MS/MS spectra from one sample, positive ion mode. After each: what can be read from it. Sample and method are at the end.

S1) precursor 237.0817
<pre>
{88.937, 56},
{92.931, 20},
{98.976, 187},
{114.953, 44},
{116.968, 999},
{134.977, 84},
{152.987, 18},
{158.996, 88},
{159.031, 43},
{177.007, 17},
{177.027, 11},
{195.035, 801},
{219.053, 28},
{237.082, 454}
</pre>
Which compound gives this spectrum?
Probably not a sample metabolite as such: calcium adduct ion, CaC8H21O3S+. (p = 0.93). Elutes at 0.1 min.

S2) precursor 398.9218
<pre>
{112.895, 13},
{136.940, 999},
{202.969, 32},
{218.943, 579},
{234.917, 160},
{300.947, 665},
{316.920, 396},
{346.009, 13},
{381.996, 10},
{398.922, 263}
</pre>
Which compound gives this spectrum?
Reads as inorganic or metal-containing ion. (p = 0.80). Elutes at 0.4 min.

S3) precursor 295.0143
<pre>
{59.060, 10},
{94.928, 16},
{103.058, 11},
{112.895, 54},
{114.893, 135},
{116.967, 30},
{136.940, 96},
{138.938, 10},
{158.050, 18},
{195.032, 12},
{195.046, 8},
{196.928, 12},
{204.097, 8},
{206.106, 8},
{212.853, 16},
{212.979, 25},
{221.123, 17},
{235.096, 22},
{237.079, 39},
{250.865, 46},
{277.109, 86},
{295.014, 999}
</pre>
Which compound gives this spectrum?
Reads as inorganic or metal-containing ion. (p = 0.80). Elutes at 0.5 min.

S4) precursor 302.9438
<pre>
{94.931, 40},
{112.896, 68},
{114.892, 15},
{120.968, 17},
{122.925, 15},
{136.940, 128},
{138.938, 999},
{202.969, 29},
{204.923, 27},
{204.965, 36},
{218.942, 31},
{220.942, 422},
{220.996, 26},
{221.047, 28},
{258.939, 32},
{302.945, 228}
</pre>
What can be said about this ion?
Reads as inorganic or metal-containing ion. (p = 0.80). Elutes at 0.4 min.

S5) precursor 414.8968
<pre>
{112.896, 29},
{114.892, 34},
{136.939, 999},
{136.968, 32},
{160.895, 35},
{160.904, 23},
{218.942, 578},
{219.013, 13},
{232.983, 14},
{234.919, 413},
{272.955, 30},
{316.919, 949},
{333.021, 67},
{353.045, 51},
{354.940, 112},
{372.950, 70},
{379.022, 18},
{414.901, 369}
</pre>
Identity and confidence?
Reads as inorganic or metal-containing ion. (p = 0.80). Elutes at 0.5 min.

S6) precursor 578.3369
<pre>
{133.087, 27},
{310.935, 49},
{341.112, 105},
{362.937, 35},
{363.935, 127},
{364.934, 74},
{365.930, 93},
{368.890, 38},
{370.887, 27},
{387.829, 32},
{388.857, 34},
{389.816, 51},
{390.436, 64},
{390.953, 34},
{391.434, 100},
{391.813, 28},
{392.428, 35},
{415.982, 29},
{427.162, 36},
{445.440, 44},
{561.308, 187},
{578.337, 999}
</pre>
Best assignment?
Low-mass fragments fit 133.087 C6H13O3+. Formula: undetermined. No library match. Elutes at 0.3 min.

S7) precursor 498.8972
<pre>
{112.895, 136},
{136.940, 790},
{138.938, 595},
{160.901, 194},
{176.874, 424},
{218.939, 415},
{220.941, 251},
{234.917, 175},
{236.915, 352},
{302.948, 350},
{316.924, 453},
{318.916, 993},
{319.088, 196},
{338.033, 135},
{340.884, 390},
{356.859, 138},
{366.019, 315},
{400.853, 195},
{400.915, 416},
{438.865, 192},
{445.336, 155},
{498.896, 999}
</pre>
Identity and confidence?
Reads as inorganic or metal-containing ion. (p = 0.80). Elutes at 0.4 min.

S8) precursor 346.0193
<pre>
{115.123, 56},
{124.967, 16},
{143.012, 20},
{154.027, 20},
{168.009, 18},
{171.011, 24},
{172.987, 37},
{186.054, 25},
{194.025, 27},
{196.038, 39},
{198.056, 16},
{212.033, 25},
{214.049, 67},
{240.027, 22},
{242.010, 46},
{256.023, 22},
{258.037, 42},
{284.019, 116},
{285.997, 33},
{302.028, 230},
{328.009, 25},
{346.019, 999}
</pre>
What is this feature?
Reads as metal adduct ion. (p = 0.65). Elutes at 0.5 min.

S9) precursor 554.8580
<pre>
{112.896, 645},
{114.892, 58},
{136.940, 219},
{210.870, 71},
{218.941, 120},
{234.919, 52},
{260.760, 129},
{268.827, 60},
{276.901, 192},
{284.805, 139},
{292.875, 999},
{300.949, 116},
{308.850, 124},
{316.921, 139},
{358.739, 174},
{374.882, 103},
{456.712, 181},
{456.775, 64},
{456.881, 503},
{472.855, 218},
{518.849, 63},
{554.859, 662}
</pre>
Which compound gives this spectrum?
Reads as inorganic or metal-containing ion. (p = 0.80). Elutes at 0.4 min.

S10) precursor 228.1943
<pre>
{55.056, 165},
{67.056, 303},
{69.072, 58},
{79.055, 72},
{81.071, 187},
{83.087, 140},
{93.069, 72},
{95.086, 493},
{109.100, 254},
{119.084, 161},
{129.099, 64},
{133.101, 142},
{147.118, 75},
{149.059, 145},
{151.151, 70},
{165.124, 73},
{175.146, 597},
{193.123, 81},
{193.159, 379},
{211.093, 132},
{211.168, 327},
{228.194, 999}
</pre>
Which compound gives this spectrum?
Mass differences fit NH3 to 211.168, H2O + NH3 to 193.159. Low-mass fragments fit 95.086 C7H11+. Formula: undetermined. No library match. Elutes at 0.1 min.

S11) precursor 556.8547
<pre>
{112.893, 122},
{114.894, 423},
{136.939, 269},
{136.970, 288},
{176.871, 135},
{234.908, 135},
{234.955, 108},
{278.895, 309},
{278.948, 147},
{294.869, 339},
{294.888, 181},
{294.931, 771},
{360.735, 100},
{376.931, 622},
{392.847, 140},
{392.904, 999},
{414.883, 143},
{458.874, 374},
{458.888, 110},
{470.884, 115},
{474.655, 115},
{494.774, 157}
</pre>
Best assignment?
Reads as inorganic or metal-containing ion. (p = 0.80). Elutes at 0.4 min.

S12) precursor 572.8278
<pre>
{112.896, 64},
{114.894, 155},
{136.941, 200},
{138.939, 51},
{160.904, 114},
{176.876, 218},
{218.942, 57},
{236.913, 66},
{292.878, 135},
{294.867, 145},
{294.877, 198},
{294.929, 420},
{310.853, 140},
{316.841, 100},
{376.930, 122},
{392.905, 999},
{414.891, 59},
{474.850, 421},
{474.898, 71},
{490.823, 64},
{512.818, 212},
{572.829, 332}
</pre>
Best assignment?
Reads as inorganic or metal-containing ion. This scan alone may not settle the call. (p = 0.55). Elutes at 0.4 min.

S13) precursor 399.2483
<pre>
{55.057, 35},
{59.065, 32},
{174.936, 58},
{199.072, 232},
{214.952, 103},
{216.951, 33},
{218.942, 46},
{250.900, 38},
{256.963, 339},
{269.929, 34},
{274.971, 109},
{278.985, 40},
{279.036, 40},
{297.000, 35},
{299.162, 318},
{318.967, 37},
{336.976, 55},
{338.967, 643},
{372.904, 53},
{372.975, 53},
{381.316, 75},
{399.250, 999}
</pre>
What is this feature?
Ion formula probably C18H40O7P+. This scan alone may not settle the call. Elutes at 0.1 min.

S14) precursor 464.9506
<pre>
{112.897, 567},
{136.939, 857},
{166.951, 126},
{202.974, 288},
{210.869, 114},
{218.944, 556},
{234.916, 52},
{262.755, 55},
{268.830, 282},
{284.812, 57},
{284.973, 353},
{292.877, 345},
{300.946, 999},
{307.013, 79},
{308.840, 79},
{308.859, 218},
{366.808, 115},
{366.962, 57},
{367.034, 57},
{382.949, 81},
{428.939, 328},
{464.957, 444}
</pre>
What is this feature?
Reads as inorganic or metal-containing ion. (p = 0.80). Elutes at 0.4 min.

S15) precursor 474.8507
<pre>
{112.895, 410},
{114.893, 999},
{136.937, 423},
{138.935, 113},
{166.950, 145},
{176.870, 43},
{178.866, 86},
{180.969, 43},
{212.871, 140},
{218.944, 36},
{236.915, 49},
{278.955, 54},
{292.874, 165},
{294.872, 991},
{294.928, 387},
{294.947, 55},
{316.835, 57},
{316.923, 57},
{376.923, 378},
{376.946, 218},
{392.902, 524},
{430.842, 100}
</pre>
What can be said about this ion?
Reads as inorganic or metal-containing ion. (p = 0.80). Elutes at 0.4 min.

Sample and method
Method: positive ion mode
Run type: pooled QC
Dataset: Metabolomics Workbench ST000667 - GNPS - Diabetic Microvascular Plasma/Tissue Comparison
